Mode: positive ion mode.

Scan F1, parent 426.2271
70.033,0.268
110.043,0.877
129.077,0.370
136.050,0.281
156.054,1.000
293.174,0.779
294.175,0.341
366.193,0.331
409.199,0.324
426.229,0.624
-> Mass differences fit NH3 to 409.199. No formula scored well. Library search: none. It comes off at 1.6 min.

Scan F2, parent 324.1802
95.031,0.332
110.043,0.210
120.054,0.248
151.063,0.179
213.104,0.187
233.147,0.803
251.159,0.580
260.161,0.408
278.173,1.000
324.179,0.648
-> No formula scored well. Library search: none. It comes off at 1.3 min.

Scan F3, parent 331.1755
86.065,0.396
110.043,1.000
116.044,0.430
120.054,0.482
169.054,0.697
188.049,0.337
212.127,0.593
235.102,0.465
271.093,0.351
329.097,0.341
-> No formula scored well. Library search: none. It comes off at 2.1 min.

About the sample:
Organism listed for the study: Several mushrooms species
Instrument: impact HD
Study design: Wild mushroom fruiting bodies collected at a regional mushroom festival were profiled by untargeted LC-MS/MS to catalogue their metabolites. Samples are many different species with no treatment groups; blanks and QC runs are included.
Run details: setting: wild collected, mushroom festival, rural; extract: methanol; material: mushroom fruiting body tissue
Title: Mount Pisgah Mushrooms 2019 Samples
Accession: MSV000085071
